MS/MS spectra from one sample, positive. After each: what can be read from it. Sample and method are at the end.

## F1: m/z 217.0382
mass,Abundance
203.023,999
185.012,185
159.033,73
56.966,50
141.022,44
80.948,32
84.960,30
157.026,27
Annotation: Probably not a sample metabolite as such: calcium adduct ion, CaC7H13O5+. (p = 0.85).

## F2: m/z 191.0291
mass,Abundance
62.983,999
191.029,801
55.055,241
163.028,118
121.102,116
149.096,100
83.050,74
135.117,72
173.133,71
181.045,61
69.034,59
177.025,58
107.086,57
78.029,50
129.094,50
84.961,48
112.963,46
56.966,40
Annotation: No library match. No formula scored well.

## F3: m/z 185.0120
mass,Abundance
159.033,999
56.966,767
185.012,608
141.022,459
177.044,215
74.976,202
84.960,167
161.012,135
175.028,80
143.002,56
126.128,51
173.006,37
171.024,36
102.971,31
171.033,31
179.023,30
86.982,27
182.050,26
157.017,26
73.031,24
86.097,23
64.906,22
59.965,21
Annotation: Probably not a sample metabolite as such: calcium adduct ion, CaC6H9O4+. (p = 0.71).

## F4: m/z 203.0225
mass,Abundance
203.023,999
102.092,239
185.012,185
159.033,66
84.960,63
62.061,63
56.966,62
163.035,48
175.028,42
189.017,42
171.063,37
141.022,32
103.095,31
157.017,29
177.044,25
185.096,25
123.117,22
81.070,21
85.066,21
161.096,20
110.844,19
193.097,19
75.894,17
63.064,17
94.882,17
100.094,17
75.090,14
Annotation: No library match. No formula scored well. Neutral losses: H2O to 185.012, CO to 175.028, CO2 to 159.033, C6H10O4 to 56.966.

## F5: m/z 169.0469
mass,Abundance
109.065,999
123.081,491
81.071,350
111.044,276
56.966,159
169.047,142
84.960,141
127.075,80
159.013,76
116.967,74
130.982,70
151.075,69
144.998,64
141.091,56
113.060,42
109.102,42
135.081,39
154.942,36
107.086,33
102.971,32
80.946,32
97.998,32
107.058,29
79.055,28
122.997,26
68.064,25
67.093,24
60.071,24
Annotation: Tentative composition C6H10NaO4+. This spectrum alone may not be enough to confirm it. Much of the strong signal is not assigned to this ion.

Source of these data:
MS platform: Q Exactive
Study design: Chemical standards were run on a Q Exactive to build reference MS/MS spectra for a GNPS library using the MSMS-Chooser workflow. Each run is a well of a plate holding one standard; there is no experimental comparison.
Preparation in this study: Chemical standards in a 96-well plate analysed by LC-MS/MS on a Q Exactive, positive mode.
Method: positive mode, Q Exactive
Material: chemical standard
Run type: standard
Data set: MSMS-Chooser - GNPS00004
Accession: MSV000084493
